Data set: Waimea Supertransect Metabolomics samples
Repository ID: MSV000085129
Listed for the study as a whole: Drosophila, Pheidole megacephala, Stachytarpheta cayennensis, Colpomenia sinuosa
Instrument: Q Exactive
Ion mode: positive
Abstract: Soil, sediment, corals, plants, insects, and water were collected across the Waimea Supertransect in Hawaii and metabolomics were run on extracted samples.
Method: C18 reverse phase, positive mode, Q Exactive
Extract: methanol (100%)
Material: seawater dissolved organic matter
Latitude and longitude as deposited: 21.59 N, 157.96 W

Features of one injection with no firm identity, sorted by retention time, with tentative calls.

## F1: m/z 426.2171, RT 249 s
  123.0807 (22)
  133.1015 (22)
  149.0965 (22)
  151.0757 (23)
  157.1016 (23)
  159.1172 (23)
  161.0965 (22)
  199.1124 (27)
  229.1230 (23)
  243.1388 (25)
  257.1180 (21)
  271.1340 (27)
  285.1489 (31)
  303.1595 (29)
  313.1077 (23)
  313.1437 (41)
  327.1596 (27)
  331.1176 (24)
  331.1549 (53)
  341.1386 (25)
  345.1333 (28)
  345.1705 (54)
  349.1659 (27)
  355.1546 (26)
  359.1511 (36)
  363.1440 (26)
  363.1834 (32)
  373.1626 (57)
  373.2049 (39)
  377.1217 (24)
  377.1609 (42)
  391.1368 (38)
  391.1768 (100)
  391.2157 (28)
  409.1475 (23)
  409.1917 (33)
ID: Mass differences fit NH3 to 409.1917. Fragments with one fitting formula: 159.1172 C12H15+, 157.1016 C12H13+, 133.1015 C10H13+.

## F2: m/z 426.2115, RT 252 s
  99.0451 (25) <C5H7O2+>
  109.0657 (26) <C7H9O+>
  147.0812 (22) <C10H11O+>
  149.0969 (21) <C10H13O+>
  173.0972 (24) <C12H13O+>
  177.0922 (23) <C11H13O2+>
  187.1124 (22) <C13H15O+>
  215.1084 (25) <C14H15O2+>
  225.1289 (21) <C16H17O+>
  227.1082 (22) <C15H15O2+>
  229.1235 (21) <C15H17O2+>
  267.1390 (22) <C18H19O2+>
  271.1342 (27)
  285.1141 (22)
  285.1498 (32) <C18H21O3+>
  299.1289 (28) <C18H19O4+>
  299.1662 (23) <C19H23O3+>
  303.1609 (22) <C18H23O4+>
  313.1449 (42) <C19H21O4+>
  317.1398 (27) <C18H21O5+>
  327.1603 (28) <C20H23O4+ (loss of CH9NO4)>
  331.1182 (21) <C18H19O6+ (loss of C3H13NO2)>
  331.1556 (48) <C19H23O5+ (loss of C2H9NO3)>
  341.1402 (31) <C20H21O5+ (loss of CH11NO3)>
  345.1707 (40) <C20H25O5+ (loss of CH7NO3)>
  349.1665 (27) <C19H25O6+ (loss of C2H7NO2)>
  359.1508 (38) <C20H23O6+ (loss of CH9NO2)>
  363.1439 (22) <C19H23O7+ (loss of C2H9NO)>
  363.1823 (36) <C20H27O6+ (loss of CH5NO2)>
  373.1659 (59) <C21H25O6+ (loss of 2 H2O + NH3)>
  373.2038 (32)
  377.1614 (36) <C20H25O7+ (loss of CH7NO)>
  391.1367 (24)
  391.1768 (100) <C21H27O7+ (loss of H2O + NH3)>
  391.2155 (27)
  409.1897 (33)
ID: Tentative composition C21H32NO8+.

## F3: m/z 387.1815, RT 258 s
  93.0706 (14) <C7H9+>
  95.0863 (18) <C7H11+>
  105.0703 (14) <C8H9+>
  107.0859 (21) <C8H11+>
  109.0653 (18) <C7H9O+>
  123.0809 (18) <C8H11O+>
  131.0862 (12) <C10H11+>
  135.0807 (25) <C9H11O+>
  137.0961 (12) <C9H13O+>
  145.1015 (14) <C11H13+>
  147.0807 (13) <C10H11O+>
  149.0966 (19) <C10H13O+>
  157.1018 (12) <C12H13+>
  159.1173 (12) <C12H15+>
  161.0969 (16) <C11H13O+>
  173.0967 (12) <C12H13O+>
  175.0755 (15) <C11H11O2+>
  175.1126 (12) <C12H15O+>
  187.1122 (16) <C13H15O+>
  189.0916 (14) <C12H13O2+>
  199.1124 (16) <C14H15O+>
  201.1281 (13) <C14H17O+>
  227.1069 (13) <C15H15O2+>
  267.1375 (19)
  281.1541 (14) <C19H21O2+>
  292.1246 (12)
  309.1489 (15) <C20H21O3+ (loss of C2H6O3)>
  323.1648 (14) <C21H23O3+ (loss of CH2O2 + H2O)>
  327.1593 (13) <C20H23O4+ (loss of C2H4O2)>
  341.1754 (19) <C21H25O4+ (loss of CH2O2)>
  341.2119 (12)
  351.1602 (13) <C22H23O4+ (loss of 2 H2O)>
  369.1334 (15)
  369.1736 (26)
  369.2086 (19)
  387.1804 (100) <precursor>
ID: Tentative composition C22H27O6+.

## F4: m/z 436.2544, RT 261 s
  83.0499 (5) <C5H7O+>
  101.0603 (24) <C5H9O2+ (piece *CCCCC(=O)O)>
  111.0446 (49) <C6H7O2+>
  129.0549 (58) <C6H9O3+>
  147.0654 (35) <C6H11O4+ (piece *OC(=O)CCCCC(=O)O)>
  183.1019 (15) <C10H15O3+>
  201.1124 (100) <C10H17O4+>
  329.1600 (11)
  401.2155 (5)
ID: [M+NH4]+ of C20H34O9, probably (AA-BD)2 linear, O=C(O)CCCCC(=O)OCCCCOC(=O)CCCCC(=O)OCCCCO. Class: Hydroxy acids and derivatives.
Ranked candidates for C20H34O9 [M+NH4]+: (AA-BD)2 linear, O=C(O)CCCCC(=O)OCCCCOC(=O)CCCCC(=O)OCCCCO 82%; something else 18%

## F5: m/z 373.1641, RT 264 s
  81.0707 (12) <C6H9+>
  95.0498 (13) <C6H7O+>
  107.0860 (17) <C8H11+>
  109.1018 (12) <C8H13+>
  119.0860 (15) <C9H11+>
  121.1017 (17) <C9H13+>
  123.0811 (13) <C8H11O+>
  135.0806 (15) <C9H11O+>
  137.0600 (12) <C8H9O2+>
  145.1016 (20) <C11H13+>
  157.1017 (15) <C12H13+>
  159.1174 (15) <C12H15+>
  173.0965 (13) <C12H13O+>
  175.0758 (16) <C11H11O2+>
  177.0915 (12) <C11H13O2+>
  197.0970 (13) <C14H13O+>
  203.1074 (13) <C13H15O2+>
  217.1239 (11) <C14H17O2+>
  225.1288 (14) <C16H17O+>
  227.1073 (16) <C15H15O2+>
  239.1075 (11) <C16H15O2+>
  253.1230 (14) <C17H17O2+>
  267.1382 (13) <C18H19O2+>
  285.1123 (13) <C17H17O4+ (loss of C4H8O2)>
  285.1485 (13) <C18H21O3+ (loss of C3H4O3)>
  295.1339 (19) <C19H19O3+ (loss of C2H6O3)>
  309.1491 (18) <C20H21O3+ (loss of CH2O2 + H2O)>
  313.1440 (23) <C19H21O4+ (loss of C2H4O2)>
  313.1799 (16)
  327.1597 (14) <C20H23O4+ (loss of CH2O2)>
  327.1961 (19)
  341.1382 (14) <C20H21O5+ (loss of CH4O)>
  355.1169 (14)
  355.1591 (31)
  355.1880 (30)
  373.1643 (100) <precursor>
ID: Tentative composition C21H25O6+.

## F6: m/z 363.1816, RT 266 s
  95.0862 (20) <C7H11+>
  105.0707 (16) <C8H9+>
  109.0652 (20) <C7H9O+>
  121.1017 (17) <C9H13+>
  123.0811 (17) <C8H11O+>
  135.0807 (15) <C9H11O+>
  145.1017 (19) <C11H13+>
  149.0962 (20) <C10H13O+>
  173.0966 (16) <C12H13O+>
  173.1332 (17) <C13H17+>
  183.1174 (16) <C14H15+>
  199.1122 (17) <C14H15O+>
  201.0915 (16) <C13H13O2+>
  201.1277 (15) <C14H17O+>
  203.1076 (16) <C13H15O2+>
  213.1283 (17) <C15H17O+>
  215.1072 (18) <C14H15O2+>
  225.1277 (16) <C16H17O+>
  239.1442 (19) <C17H19O+>
  243.1017 (16) <C15H15O3+>
  243.1391 (20) <C16H19O2+>
  257.1534 (22) <C17H21O2+>
  267.1371 (20)
  271.1342 (18) <C17H19O3+ (loss of C3H8O3)>
  285.1128 (20) <C17H17O4+ (loss of C3H10O2)>
  285.1485 (24) <C18H21O3+ (loss of C2H6O3)>
  299.1646 (23) <C19H23O3+ (loss of CH2O2 + H2O)>
  303.1595 (22) <C18H23O4+ (loss of C2H4O2)>
  313.1441 (18) <C19H21O4+ (loss of CH6O2)>
  313.1810 (19)
  317.1757 (28) <C19H25O4+ (loss of CH2O2)>
  327.1592 (25) <C20H23O4+ (loss of 2 H2O)>
  331.1543 (22) <C19H23O5+ (loss of CH4O)>
  345.1704 (63) <C20H25O5+ (loss of H2O)>
  345.2071 (21)
  363.1797 (100) <precursor>
ID: Likely formula C20H26O6 ([M+H]+, ion C20H27O6+).

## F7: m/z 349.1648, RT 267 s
  81.0705 (17) <C6H9+>
  95.0861 (18) <C7H11+>
  107.0861 (19) <C8H11+>
  119.0860 (19) <C9H11+>
  123.0810 (20) <C8H11O+>
  131.0857 (18) <C10H11+>
  145.1010 (21) <C11H13+>
  149.0968 (19) <C10H13O+>
  157.1014 (23) <C12H13+>
  159.1166 (17) <C12H15+>
  171.1163 (22)
  173.0963 (23) <C12H13O+>
  183.1162 (18)
  187.1118 (25) <C13H15O+>
  197.1329 (18) <C15H17+>
  203.1070 (19) <C13H15O2+>
  211.1132 (18) <C15H15O+>
  225.1279 (22) <C16H17O+>
  229.1228 (36) <C15H17O2+>
  231.1001 (19)
  243.1393 (18) <C16H19O2+>
  253.1221 (22) <C17H17O2+ (loss of C2H8O4)>
  257.1165 (21)
  257.1527 (18)
  271.1334 (38) <C17H19O3+ (loss of C2H6O3)>
  285.1487 (21) <C18H21O3+ (loss of CH2O2 + H2O)>
  285.1854 (23)
  289.1443 (36) <C17H21O4+ (loss of C2H4O2)>
  291.1224 (21) <C16H19O5+ (loss of C3H6O)>
  299.1289 (16) <C18H19O4+ (loss of CH6O2)>
  303.1601 (25) <C18H23O4+ (loss of CH2O2)>
  313.1804 (27)
  317.1385 (28) <C18H21O5+ (loss of CH4O)>
  331.1543 (41) <C19H23O5+ (loss of H2O)>
  331.1913 (51)
  349.1646 (100) <precursor>
ID: Composition C19H25O6+; not identified further.

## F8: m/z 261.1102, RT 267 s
  105.0704 (2) <C8H9+>
  107.0858 (2) <C8H11+>
  119.0862 (2) <C9H11+>
  123.0808 (2) <C8H11O+>
  131.0861 (3) <C10H11+>
  143.0855 (2) <C11H11+>
  145.0653 (3) <C10H9O+>
  145.1013 (5) <C11H13+>
  157.1014 (2) <C12H13+>
  159.0809 (4) <C11H11O+>
  159.1172 (5) <C12H15+>
  171.1171 (2)
  173.0963 (7) <C12H13O+ (loss of CH5NaO3)>
  173.1331 (4)
  177.0917 (2) <C11H13O2+ (loss of C2H5NaO2)>
  183.0812 (3) <C13H11O+ (loss of H7NaO3)>
  183.1169 (2)
  187.0760 (4) <C12H11O2+ (loss of CH7NaO2)>
  187.1124 (7) <C13H15O+ (loss of H3NaO3)>
  197.0969 (3)
  199.1120 (2)
  201.0549 (2)
  201.0913 (7) <C13H13O2+ (loss of H5NaO2)>
  201.1278 (10)
  215.1071 (7)
  215.1425 (5)
  217.1224 (3)
  219.1383 (3)
  225.0918 (2)
  229.0865 (2)
  229.1226 (2)
  233.1181 (3)
  243.0650 (3)
  243.1016 (12)
  243.1383 (5)
  261.1109 (100) <precursor>
ID: Tentative composition C13H18NaO4+.

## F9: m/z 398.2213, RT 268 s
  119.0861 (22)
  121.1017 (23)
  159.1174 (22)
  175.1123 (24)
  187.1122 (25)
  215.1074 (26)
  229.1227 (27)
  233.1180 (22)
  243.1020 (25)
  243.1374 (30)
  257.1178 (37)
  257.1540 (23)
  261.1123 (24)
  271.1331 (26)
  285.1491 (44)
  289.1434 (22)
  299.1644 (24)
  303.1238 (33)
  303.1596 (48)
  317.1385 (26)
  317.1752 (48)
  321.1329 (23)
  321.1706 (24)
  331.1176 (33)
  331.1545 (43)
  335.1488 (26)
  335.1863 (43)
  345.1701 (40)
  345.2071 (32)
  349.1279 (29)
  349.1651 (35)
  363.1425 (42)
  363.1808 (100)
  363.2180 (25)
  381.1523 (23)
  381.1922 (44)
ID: Fragments with one fitting formula: 159.1174 C12H15+, 121.1017 C9H13+, 119.0861 C9H11+.

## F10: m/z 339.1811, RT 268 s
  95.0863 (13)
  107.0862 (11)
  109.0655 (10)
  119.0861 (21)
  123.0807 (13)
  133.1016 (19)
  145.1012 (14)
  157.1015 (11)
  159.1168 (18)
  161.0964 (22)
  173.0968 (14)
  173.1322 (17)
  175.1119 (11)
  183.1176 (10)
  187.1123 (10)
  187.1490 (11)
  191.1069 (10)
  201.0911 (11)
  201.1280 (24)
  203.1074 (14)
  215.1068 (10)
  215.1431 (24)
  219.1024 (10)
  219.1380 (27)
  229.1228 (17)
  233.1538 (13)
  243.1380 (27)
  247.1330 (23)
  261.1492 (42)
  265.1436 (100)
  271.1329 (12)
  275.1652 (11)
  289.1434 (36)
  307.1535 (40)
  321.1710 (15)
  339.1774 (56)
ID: Mass differences fit H2O to 321.1710, CH2O2 + H2O to 275.1652. Fragments with one fitting formula: 159.1168 C12H15+, 157.1015 C12H13+, 145.1012 C11H13+, 133.1016 C10H13+, 119.0861 C9H11+, 109.0655 C7H9O+, 107.0862 C8H11+, 95.0863 C7H11+.

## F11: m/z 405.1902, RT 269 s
  81.0707 (23) <C6H9+>
  95.0861 (23) <C7H11+>
  105.0703 (19) <C8H9+>
  107.0859 (30) <C8H11+>
  109.0651 (29) <C7H9O+>
  109.1017 (20) <C8H13+>
  119.0860 (28) <C9H11+>
  121.0653 (18) <C8H9O+>
  123.0810 (25) <C8H11O+>
  133.1015 (23) <C10H13+>
  135.0807 (30) <C9H11O+>
  137.0965 (24) <C9H13O+>
  145.1017 (27) <C11H13+>
  157.1018 (28) <C12H13+>
  159.1172 (19) <C12H15+>
  161.0964 (30) <C11H13O+>
  173.0968 (25) <C12H13O+>
  175.1120 (26) <C12H15O+>
  177.0914 (19) <C11H13O2+>
  185.0964 (19) <C13H13O+>
  185.1330 (20) <C14H17+>
  189.0917 (21) <C12H13O2+>
  199.1126 (19) <C14H15O+>
  201.0912 (20) <C13H13O2+>
  231.1025 (22) <C14H15O3+>
  309.1493 (22) <C20H21O3+ (loss of C2H8O4)>
  327.1593 (40) <C20H23O4+ (loss of C2H6O3)>
  341.1759 (24) <C21H25O4+ (loss of CH2O2 + H2O)>
  341.2122 (21)
  355.1552 (19) <C21H23O5+ (loss of CH6O2)>
  359.1850 (26) <C21H27O5+ (loss of CH2O2)>
  369.1692 (24)
  369.2078 (27)
  387.1773 (52)
  387.2236 (39)
  405.1918 (100) <precursor>
ID: Likely formula C22H28O7 ([M+H]+, ion C22H29O7+). Class: Prenol lipids.

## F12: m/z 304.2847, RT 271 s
  88.0764 (9) <C4H10NO+>
  118.0866 (4) <C5H12NO2+>
  122.0816 (10) <C4H12NO3+>
  256.2638 (39) <C16H34NO+ (loss of CH4O2)>
  286.2748 (2) <C17H36NO2+ (loss of H2O)>
  304.2849 (100) <precursor>
ID: Tentatively N,N-bis(2-hydroxyethyl)tridecan-1-amine oxide, CCCCCCCCCCCCC[N+]([O-])(CCO)CCO or a related isomer (C17H37NO3, [M+H]+).
Ranked candidates for C17H37NO3 [M+H]+: N,N-bis(2-hydroxyethyl)tridecan-1-amine oxide, CCCCCCCCCCCCC[N+]([O-])(CCO)CCO 67%; something else 33%

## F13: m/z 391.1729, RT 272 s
  95.0864 (10) <C7H11+>
  107.0862 (8) <C8H11+>
  119.0859 (10) <C9H11+>
  123.0810 (8) <C8H11O+>
  133.1014 (8) <C10H13+>
  135.0808 (8) <C9H11O+>
  145.1010 (10) <C11H13+>
  147.1173 (7) <C11H15+>
  149.0236 (100) <C8H5O3+>
  157.1016 (9) <C12H13+>
  163.0757 (8) <C10H11O2+>
  167.0345 (8) <C8H7O4+>
  187.1122 (8) <C13H15O+>
  189.0915 (7) <C12H13O2+>
  199.1122 (7) <C14H15O+>
  201.1281 (9) <C14H17O+>
  215.1071 (7) <C14H15O2+>
  229.1235 (8) <C15H17O2+>
  239.1436 (8) <C17H19O+>
  243.1391 (7) <C16H19O2+>
  253.1237 (7) <C17H17O2+>
  267.1390 (8) <C18H19O2+>
  271.1336 (7) <C17H19O3+>
  285.1495 (14) <C18H21O3+>
  299.1287 (9) <C18H19O4+ (loss of C3H8O3)>
  299.1648 (8) <C19H23O3+ (loss of C2H4O4)>
  313.1440 (11) <C19H21O4+ (loss of C2H6O3)>
  313.1808 (8) <C20H25O3+ (loss of CH2O4)>
  331.1540 (7) <C19H23O5+ (loss of C2H4O2)>
  341.1378 (7)
  345.2068 (8)
  355.1904 (9)
  359.1484 (9)
  373.1632 (10)
  373.2021 (17)
  391.1731 (37) <precursor>
ID: Likely formula C21H26O7 ([M+H]+, ion C21H27O7+).

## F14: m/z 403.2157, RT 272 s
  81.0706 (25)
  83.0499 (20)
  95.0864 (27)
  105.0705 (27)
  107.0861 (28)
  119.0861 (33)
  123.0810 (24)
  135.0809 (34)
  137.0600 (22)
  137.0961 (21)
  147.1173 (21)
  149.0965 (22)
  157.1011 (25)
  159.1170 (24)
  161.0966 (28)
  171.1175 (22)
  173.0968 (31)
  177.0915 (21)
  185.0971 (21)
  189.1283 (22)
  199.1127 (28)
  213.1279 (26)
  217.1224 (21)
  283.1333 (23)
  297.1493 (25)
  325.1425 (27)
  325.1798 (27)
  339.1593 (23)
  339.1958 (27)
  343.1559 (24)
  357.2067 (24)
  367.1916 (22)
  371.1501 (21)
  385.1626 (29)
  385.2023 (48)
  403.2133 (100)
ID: Tentative composition C19H32NO8+. What was isolated is the M+1 isotope of that ion.

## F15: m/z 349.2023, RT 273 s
  95.0860 (27) <C7H11+>
  105.0703 (38) <C8H9+>
  107.0860 (30) <C8H11+>
  119.0862 (30) <C9H11+>
  121.1019 (31) <C9H13+>
  135.0804 (31) <C9H11O+>
  145.1015 (39) <C11H13+>
  157.1010 (31) <C12H13+>
  159.1167 (33) <C12H15+>
  161.0964 (30) <C11H13O+>
  171.1171 (29) <C13H15+>
  173.0964 (26) <C12H13O+>
  175.1121 (27) <C12H15O+>
  183.1168 (37) <C14H15+>
  187.1121 (29) <C13H15O+>
  201.0912 (34) <C13H13O2+>
  201.1280 (40) <C14H17O+>
  211.1118 (42)
  215.1068 (33) <C14H15O2+>
  225.1277 (27)
  229.1217 (47)
  243.1380 (35) <C16H19O2+>
  253.1227 (26) <C17H17O2+ (loss of C3H12O3)>
  257.1175 (40)
  257.1538 (33) <C17H21O2+ (loss of C3H8O3)>
  271.1334 (53) <C17H19O3+ (loss of C3H10O2)>
  271.1659 (42)
  285.1497 (29) <C18H21O3+ (loss of C2H8O2)>
  285.1853 (44) <C19H25O2+ (loss of CH2O2 + H2O)>
  289.1441 (55) <C17H21O4+ (loss of C3H8O)>
  303.1598 (34) <C18H23O4+ (loss of C2H6O)>
  313.1801 (34) <C20H25O3+ (loss of 2 H2O)>
  317.1385 (60)
  331.1531 (47)
  331.1905 (63) <C20H27O4+ (loss of H2O)>
  349.2015 (100) <precursor>
ID: Likely formula C20H28O5 ([M+H]+, ion C20H29O5+).

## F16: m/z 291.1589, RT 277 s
  93.0709 (12) <C7H9+>
  95.0502 (14) <C6H7O+>
  95.0863 (11) <C7H11+>
  105.0707 (11) <C8H9+>
  119.0863 (11) <C9H11+>
  133.1016 (12) <C10H13+>
  157.1022 (16) <C12H13+>
  159.0812 (11) <C11H11O+>
  159.1179 (13) <C12H15+>
  161.0967 (13) <C11H13O+>
  171.1167 (19) <C13H15+>
  175.0767 (13) <C11H11O2+>
  175.1128 (11) <C12H15O+>
  185.0976 (15) <C13H13O+>
  185.1336 (12) <C14H17+>
  189.0908 (23)
  189.1286 (15) <C13H17O+>
  199.1125 (11) <C14H15O+ (loss of C3H8O3)>
  203.1077 (15) <C13H15O2+ (loss of C4H8O2)>
  203.1443 (14) <C14H19O+ (loss of C3H4O3)>
  213.0919 (23) <C14H13O2+ (loss of C3H10O2)>
  213.1274 (20) <C15H17O+ (loss of C2H6O3)>
  217.0868 (22) <C13H13O3+ (loss of C4H10O)>
  217.1237 (14) <C14H17O2+ (loss of C3H6O2)>
  227.1440 (12) <C16H19O+ (loss of CH2O2 + H2O)>
  231.0665 (12)
  231.1019 (70) <C14H15O3+ (loss of C3H8O)>
  231.1370 (22)
  245.1186 (14) <C15H17O3+ (loss of C2H6O)>
  245.1550 (20) <C16H21O2+ (loss of CH2O2)>
  259.0968 (96)
  259.1343 (14) <C16H19O3+ (loss of CH4O)>
  273.1145 (13)
  273.1501 (36) <C17H21O3+ (loss of H2O)>
  273.1854 (12)
  291.1604 (100) <precursor>
ID: Composition C17H23O4+; not identified further.
